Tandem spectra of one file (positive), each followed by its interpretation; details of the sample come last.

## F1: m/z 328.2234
303.0655 2
229.1550 7 C11H21N2O3+
214.1635 7
213.1604 49 C11H21N2O2+
191.0432 1
186.1680 9
185.1652 94 C10H21N2O+
182.0837 2
137.0464 1
136.0767 6
121.0865 1
120.0810 14 C8H10N+
117.0722 4
116.0701 100 C5H10NO2+
110.0718 2
87.1014 2
86.0961 47 C5H12N+
84.0817 2
Which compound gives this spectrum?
Tentatively Leu-Val-Pro, CC(C)CC(N)C(=O)NC(C(=O)N1CCCC1C(=O)O)C(C)C or a related isomer (C16H29N3O4, [M+H]+). Likely class: Carboxylic acids and derivatives. Estimated probability 0.52. Elutes at 1.9 min.
Chance of each structure for C16H29N3O4 [M+H]+: Ile-Val-Pro, CCC(C)C(N)C(=O)NC(C(=O)N1CCCC1C(=O)O)C(C)C, p=0.10; Val-Ile-Pro, CCC(C)C(NC(=O)C(N)C(C)C)C(=O)N1CCCC1C(=O)O, p=0.08; Leu-Val-Pro, CC(C)CC(N)C(=O)NC(C(=O)N1CCCC1C(=O)O)C(C)C, p=0.06; Val-Leu-Pro, CC(C)CC(NC(=O)C(N)C(C)C)C(=O)N1CCCC1C(=O)O, p=0.04; other, p=0.72

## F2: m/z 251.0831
251.0845 25 C10H16N2NaO2S+ precursor
229.1271 10
202.0727 9
197.1643 27
185.1119 9
164.1421 11
156.0821 8
155.0818 9
148.1142 8
146.0974 8
136.0748 8 C8H10NO+
129.1047 10
120.0769 8 C6H11NNa+
110.0701 9
87.1002 8
86.0954 100 C5H12N+
85.0365 8
84.0816 11 C5H10N+
Which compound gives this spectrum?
C10H16N2NaO2S+; most likely C10H16N2O2S as [M+Na]+. No structure assigned. Another ion of the same compound would help confirm this. Estimated probability 0.83. Elutes at 1.9 min.

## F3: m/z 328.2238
328.2195 3 C16H30N3O4+ precursor
305.1033 1
303.0627 2
229.1550 7 C11H21N2O3+
214.1635 6
213.1598 54 C11H21N2O2+
186.1682 11
185.1652 99 C10H21N2O+
182.0840 3
136.0754 5 C8H10NO+
121.0813 1
120.0808 16 C8H10N+
117.0740 6
116.0706 100 C5H10NO2+
110.0710 2
107.0492 3
87.0987 2
86.0964 50 C5H12N+
Identity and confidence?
Tentatively Leu-Val-Pro, CC(C)CC(N)C(=O)NC(C(=O)N1CCCC1C(=O)O)C(C)C or a related isomer (C16H29N3O4, [M+H]+). Likely class: Carboxylic acids and derivatives. Estimated probability 0.52. Elutes at 1.9 min.
Chance of each structure for C16H29N3O4 [M+H]+: Ile-Val-Pro, CCC(C)C(N)C(=O)NC(C(=O)N1CCCC1C(=O)O)C(C)C, p=0.10; Val-Ile-Pro, CCC(C)C(NC(=O)C(N)C(C)C)C(=O)N1CCCC1C(=O)O, p=0.08; Leu-Val-Pro, CC(C)CC(N)C(=O)NC(C(=O)N1CCCC1C(=O)O)C(C)C, p=0.06; Val-Leu-Pro, CC(C)CC(NC(=O)C(N)C(C)C)C(=O)N1CCCC1C(=O)O, p=0.04; other, p=0.72

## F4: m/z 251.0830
251.0822 37 C10H16N2NaO2S+ precursor
242.1818 11
225.1640 9
206.0612 14 C9H13NNaOS+
204.0847 9
197.1684 16
190.0682 9
188.0334 9
185.1299 12
156.0746 9
130.1073 10
129.1004 54
127.0899 26
101.1062 8 C5H13N2+
99.0897 9
87.0474 9
86.0957 100 C5H12N+
84.0797 38 C5H10N+
Identity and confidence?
C10H16N2NaO2S+; most likely C10H16N2O2S as [M+Na]+. No structure assigned. Another ion of the same compound would help confirm this. Estimated probability 0.87. Elutes at 1.9 min.

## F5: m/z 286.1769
257.1453 11
247.0974 9
245.1355 25
217.1413 10
217.0992 10
207.1141 9
171.1060 13
159.0956 9
143.1180 53 C7H15N2O+
131.0700 8 C6H11O3+
129.1018 17 C6H13N2O+
124.0722 10
120.0803 51 C8H10N+
116.0701 100 C5H10NO2+
110.0758 13
86.0970 48 C5H12N+
84.0773 12
84.0428 19
Identity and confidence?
Best ion formula, uncertain: C13H24N3O4+. Estimated probability 0.58. Elutes at 1.9 min.
Chance of each structure for C13H23N3O4 [M+H]+: CC(C)CC(N)C(=O)NCC(=O)N1CCCC1C(=O)O, p=0.21; Gly-Leu-Pro, CC(C)CC(NC(=O)CN)C(=O)N1CCCC1C(=O)O, p=0.09; Gly-Ile-Pro, CCC(C)C(NC(=O)CN)C(=O)N1CCCC1C(=O)O, p=0.06; Ile-Gly-Pro, CCC(C)C(N)C(=O)NCC(=O)N1CCCC1C(=O)O, p=0.05; Ala-Val-Pro, CC(N)C(=O)NC(C(=O)N1CCCC1C(=O)O)C(C)C, p=0.04; other, p=0.55

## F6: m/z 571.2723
519.2834 13
489.2739 12
428.2178 11 C23H30N3O5+
385.1733 9
331.1642 15 C18H23N2O4+
325.1722 8 C11H25N4O7+
286.1076 12
268.0940 17
245.1263 10
234.1331 13
217.1338 12 C13H17N2O+
216.1238 40
213.1244 100 C10H17N2O3+
198.1129 9 C10H16NO3+
187.1099 52
180.1016 9 C10H14NO2+
120.0796 24 C8H10N+
116.0720 15
Identity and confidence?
C24H39N6O10+; most likely C24H38N6O10 as [M+H]+. No structure assigned. This scan alone may not settle the call. Estimated probability 0.77. Elutes at 1.9 min.

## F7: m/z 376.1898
293.1815 18
282.1269 15 C13H20N3O2S+
279.1372 21 C11H23N2O4S+
262.1272 21 C15H20NOS+
261.1234 41 C14H17N2O3+
233.1301 100 C10H21N2O2S+
206.0996 17 C12H16NS+
179.0918 15 C7H15O5+
159.0941 36 C7H15N2S+
146.0597 15 C9H8NO+
145.0512 15 C9H7NO+•
143.1219 20
136.0793 34 C5H14NOS+
120.0814 16 C8H10N+
115.0544 20 C9H7+
110.0749 32
86.0947 49
84.0785 21
Identity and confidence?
Best ion formula, uncertain: C16H30N3O5S+. Estimated probability 0.60. Elutes at 1.9 min.
Chance of each structure for C16H29N3O5S [M+H]+: CC(C)CC(NC(=O)C(N)CCS(C)=O)C(=O)N1CCCC1C(=O)O (in silico), p=0.03; CCC(C)C(NC(=O)C(N)CCS(C)=O)C(=O)N1CCCC1C(=O)O (in silico), p=0.03; CC(C)CC(N)C(=O)NC(CCS(C)=O)C(=O)N1CCCC1C(=O)O (in silico), p=0.03; CCC(C)C(N)C(=O)NC(CCS(C)=O)C(=O)N1CCCC1C(=O)O (in silico), p=0.03; other, p=0.88

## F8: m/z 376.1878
374.1950 19
279.1339 22 C14H19N2O4+
264.0986 16
261.1248 49
234.1330 15
233.1281 100 C13H17N2O2+
231.1062 11
214.1176 10 C9H16N3O3+
188.0715 25 C11H10NO2+
186.1247 15
170.0544 13 C6H8N3O3+
159.0862 14
155.0820 17 C7H11N2O2+
141.1030 13 C7H13N2O+
136.0748 31 C8H10NO+
129.1011 20 C6H13N2O+
116.0718 24
86.0950 29 C5H12N+
Identity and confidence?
Tentatively Pro-Tyr-Pro, O=C(NC(Cc1ccc(O)cc1)C(=O)N1CCCC1C(=O)O)C1CCCN1 or a related isomer (C19H25N3O5, [M+H]+). This scan alone may not settle the call. Estimated probability 0.54. Elutes at 1.9 min.
Chance of each structure for C19H25N3O5 [M+H]+: Pro-Tyr-Pro, O=C(NC(Cc1ccc(O)cc1)C(=O)N1CCCC1C(=O)O)C1CCCN1, p=0.54; Tyr-Pro-Pro, NC(Cc1ccc(O)cc1)C(=O)N1CCCC1C(=O)N1CCCC1C(=O)O, p=0.03; other, p=0.43

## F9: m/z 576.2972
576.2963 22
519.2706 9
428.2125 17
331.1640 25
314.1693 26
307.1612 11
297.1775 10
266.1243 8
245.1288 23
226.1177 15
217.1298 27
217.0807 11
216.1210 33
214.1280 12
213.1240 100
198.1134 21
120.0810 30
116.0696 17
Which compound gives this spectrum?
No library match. No formula scored well. Fragments with one fitting formula: 120.0810 C8H10N+, 116.0696 C5H10NO2+. Elutes at 2.0 min.

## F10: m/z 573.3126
573.3137 8 C26H45N4O10+ precursor
519.2836 11 C26H39N4O7+
489.2712 10
428.2161 20 C23H30N3O5+
331.1591 26
314.1712 12 C14H24N3O5+
297.1818 9 C15H25N2O4+
245.1287 12 C14H17N2O2+
217.1259 16
216.1236 42 C10H18NO4+
214.1282 12
213.1232 100 C10H17N2O3+
198.1106 16
187.1071 18 C8H15N2O3+
120.0804 21 C8H10N+
116.0706 15 C5H10NO2+
110.0708 11 C5H8N3+
86.0966 8 C5H12N+
Which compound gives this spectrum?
C26H45N4O10+; most likely C26H44N4O10 as [M+H]+. No structure assigned. Estimated probability 0.88. Elutes at 2.0 min.

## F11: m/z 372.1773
244.1302 10
241.0786 10
225.1257 18 C14H15N3+•
223.1054 11
206.0721 11 C15H10O+•
197.1277 82 C10H17N2O2+
195.1478 14 C11H19N2O+
169.1717 11
149.0659 11
148.0613 100 C5H10NO4+
136.0756 17 C8H10NO+
130.0493 23 C5H8NO3+
102.0546 26 C4H8NO2+
98.0600 11 C5H8NO+
92.0576 13
86.0973 61 C5H12N+
84.0787 11
84.0443 41 C4H6NO+
Best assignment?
C16H26N3O7+; most likely C16H25N3O7 as [M+H]+. No structure assigned. This scan alone may not settle the call. Estimated probability 0.83. Elutes at 2.0 min.
Chance of each structure: CC(C)CC(NC(=O)C1CCC(=O)N1)C(=O)NC(CCC(=O)O)C(=O)O as [M+H]+ (in silico), p=0.12; Glu-Leu-Glu, CC(C)CC(NC(=O)C(N)CCC(=O)O)C(=O)NC(CCC(=O)O)C(=O)O as [M+H-H2O]+, p=0.08; other, p=0.80

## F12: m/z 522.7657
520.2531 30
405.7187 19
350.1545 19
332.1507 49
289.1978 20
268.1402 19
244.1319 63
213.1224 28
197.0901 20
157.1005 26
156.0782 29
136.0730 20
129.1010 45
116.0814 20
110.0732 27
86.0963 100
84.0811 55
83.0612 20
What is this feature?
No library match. No formula scored well. Fragments with one fitting formula: 157.1005 C12H13+, 86.0963 C5H12N+, 84.0811 C5H10N+, 83.0612 C4H7N2+. Elutes at 2.0 min.

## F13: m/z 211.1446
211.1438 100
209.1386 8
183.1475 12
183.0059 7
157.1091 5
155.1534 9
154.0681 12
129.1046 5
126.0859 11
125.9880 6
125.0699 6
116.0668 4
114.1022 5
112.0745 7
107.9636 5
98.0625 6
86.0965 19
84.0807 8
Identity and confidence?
C11H19N2O2+; most likely C11H18N2O2 as [M+H]+. No structure assigned. Elutes at 2.0 min.

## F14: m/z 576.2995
576.2938 22
428.2144 29
419.7230 11
331.1617 16 C13H23N4O6+
314.1729 20
307.1640 9 C16H23N2O4+
266.1263 9
245.1309 23 C19H17+
226.1190 9 C10H16N3O3+
217.1237 21
217.0837 9
216.1225 32
214.1255 7
213.1234 100 C10H17N2O3+
198.1124 12 C10H16NO3+
120.0809 25 C8H10N+
116.0722 9
110.0713 10 C5H8N3+
What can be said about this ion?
Best ion formula, uncertain: C28H42N5O8+. This scan alone may not settle the call. Estimated probability 0.66. Elutes at 2.0 min.

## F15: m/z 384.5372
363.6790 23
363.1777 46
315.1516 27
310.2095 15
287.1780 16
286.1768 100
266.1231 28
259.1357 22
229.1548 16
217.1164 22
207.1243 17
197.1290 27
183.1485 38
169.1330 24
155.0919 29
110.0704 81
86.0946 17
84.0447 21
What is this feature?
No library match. No formula scored well. Fragments with one fitting formula: 84.0447 C4H6NO+. Elutes at 2.0 min.

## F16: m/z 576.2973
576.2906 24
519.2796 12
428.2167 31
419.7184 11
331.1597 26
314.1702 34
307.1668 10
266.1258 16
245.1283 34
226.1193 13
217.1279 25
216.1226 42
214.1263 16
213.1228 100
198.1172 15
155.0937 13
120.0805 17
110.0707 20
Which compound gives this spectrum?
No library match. No formula scored well. Fragments with one fitting formula: 120.0805 C8H10N+. Elutes at 2.0 min.

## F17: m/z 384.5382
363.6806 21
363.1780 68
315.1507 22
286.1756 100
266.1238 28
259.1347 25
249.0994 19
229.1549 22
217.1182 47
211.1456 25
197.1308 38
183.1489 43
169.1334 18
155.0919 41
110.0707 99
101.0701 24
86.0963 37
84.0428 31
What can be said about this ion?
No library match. No formula scored well. Fragments with one fitting formula: 101.0701 C4H9N2O+, 86.0963 C5H12N+. Elutes at 2.0 min.

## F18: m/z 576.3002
576.2921 33
428.2140 27
419.7197 14
331.1598 19 C13H23N4O6+
314.1725 41
266.1241 19
245.1281 31 C14H17N2O2+
235.1181 17
226.1191 14 C10H16N3O3+
217.1233 27 C14H17O2+
217.0797 11
216.1242 39
213.1237 100 C10H17N2O3+
207.1261 10
198.1142 14 C13H14N2+•
155.0936 14
120.0797 21 C8H10N+
110.0708 23 C5H8N3+
Identity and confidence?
Best ion formula, uncertain: C28H42N5O8+. This scan alone may not settle the call. Estimated probability 0.72. Elutes at 2.0 min.

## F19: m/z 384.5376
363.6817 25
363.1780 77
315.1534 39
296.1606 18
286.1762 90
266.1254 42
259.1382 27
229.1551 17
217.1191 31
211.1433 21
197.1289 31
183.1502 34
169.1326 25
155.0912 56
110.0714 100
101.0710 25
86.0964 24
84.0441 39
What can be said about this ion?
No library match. No formula scored well. Fragments with one fitting formula: 101.0710 C4H9N2O+, 86.0964 C5H12N+, 84.0441 C4H6NO+. Elutes at 2.0 min.

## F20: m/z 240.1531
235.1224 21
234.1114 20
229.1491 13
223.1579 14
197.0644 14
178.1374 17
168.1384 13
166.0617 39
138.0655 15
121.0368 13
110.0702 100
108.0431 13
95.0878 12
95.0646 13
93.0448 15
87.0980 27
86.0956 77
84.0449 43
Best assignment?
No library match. No formula scored well. Fragments with one fitting formula: 86.0956 C5H12N+. Elutes at 2.0 min.

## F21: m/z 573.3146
519.2822 11 C26H39N4O7+
428.2149 24 C23H30N3O5+
419.7219 15
331.1624 18
315.1776 10
314.1734 40 C19H24NO3+
266.1247 12
245.1276 14 C14H17N2O2+
235.1190 12 C11H15N4O2+
217.1282 24 C8H17N4O3+
216.1237 37 C10H18NO4+
214.1279 11
213.1239 100 C10H17N2O3+
198.1121 18 C10H16NO3+
155.0914 15 C6H11N4O+
120.0796 16 C8H10N+
116.0708 12 C5H10NO2+
110.0712 12 C5H8N3+
What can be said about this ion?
C26H45N4O10+; most likely C26H44N4O10 as [M+H]+. No structure assigned. This scan alone may not settle the call. Estimated probability 0.84. Elutes at 2.0 min.

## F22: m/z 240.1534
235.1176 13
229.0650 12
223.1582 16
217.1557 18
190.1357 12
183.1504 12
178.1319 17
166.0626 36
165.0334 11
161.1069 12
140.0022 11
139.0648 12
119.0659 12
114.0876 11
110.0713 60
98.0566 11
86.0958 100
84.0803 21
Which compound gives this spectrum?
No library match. No formula scored well. Fragments with one fitting formula: 86.0958 C5H12N+, 84.0803 C5H10N+. Elutes at 2.1 min.

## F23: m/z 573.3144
519.2847 13
489.2695 10
428.2137 19
419.7219 21
363.1782 13 C20H27O6+
331.1626 27
315.1764 11
314.1716 79 C14H24N3O5+
266.1272 25 C16H16N3O+
245.1287 27 C14H17N2O2+
235.1202 18
217.1210 29 C14H17O2+
216.1246 50 C13H16N2O+•
213.1233 100 C10H17N2O3+
198.1143 18 C13H14N2+•
155.0929 19 C6H11N4O+
120.0806 19 C8H10N+
110.0720 25 C5H8N3+
Which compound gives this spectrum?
C26H45N4O10+; most likely C26H44N4O10 as [M+H]+. No structure assigned. This scan alone may not settle the call. Estimated probability 0.84. Elutes at 2.1 min.

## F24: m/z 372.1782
296.1528 15
261.1442 16 C11H21N2O5+
233.1294 11 C13H17N2O2+
226.1610 8
225.1222 22 C11H17N2O3+
224.1374 14 C11H18N3O2+
197.1273 87 C10H17N2O2+
195.1465 24
149.0679 9
148.0605 100 C5H10NO4+
141.0638 9
130.0524 29 C8H6N2+•
129.1043 11
116.0743 10
110.0723 14
102.0535 36 C4H8NO2+
86.0965 57 C5H12N+
84.0437 54 C4H6NO+
Which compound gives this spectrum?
C16H26N3O7+; most likely C16H25N3O7 as [M+H]+. No structure assigned. Estimated probability 0.86. Elutes at 2.1 min.
Chance of each structure: CC(C)CC(NC(=O)C1CCC(=O)N1)C(=O)NC(CCC(=O)O)C(=O)O as [M+H]+ (in silico), p=0.15; Glu-Leu-Glu, CC(C)CC(NC(=O)C(N)CCC(=O)O)C(=O)NC(CCC(=O)O)C(=O)O as [M+H-H2O]+, p=0.10; other, p=0.75

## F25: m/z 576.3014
576.3001 49 C28H42N5O8+ precursor
468.2463 16
428.2143 21
420.2202 11
419.7205 32
363.1776 17
331.1609 15 C13H23N4O6+
315.1730 17
314.1718 100
266.1258 36
245.1279 19 C14H17N2O2+
235.1203 22 C13H17NO3+•
217.1205 39
216.1233 25
213.1239 64 C10H17N2O3+
155.0928 25 C6H11N4O+
120.0810 17 C8H10N+
110.0709 33 C5H8N3+
What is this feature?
C28H42N5O8+; most likely C28H41N5O8 as [M+H]+. No structure assigned. This scan alone may not settle the call. Estimated probability 0.72. Elutes at 2.1 min.

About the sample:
Study organism: Homo sapiens
Instrument: maXis
Study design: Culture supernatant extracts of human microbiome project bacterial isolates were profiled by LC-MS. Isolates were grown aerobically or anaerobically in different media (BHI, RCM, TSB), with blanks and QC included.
Setting: anaerobic
Extract: SPE, 100% methanol elution
Strain: Bacteroides cellulosilyticus CL02T12C19
Medium: tryptic soy broth
Material: culture supernatant
Method: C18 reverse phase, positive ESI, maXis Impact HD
Data set: HMP cultures full set
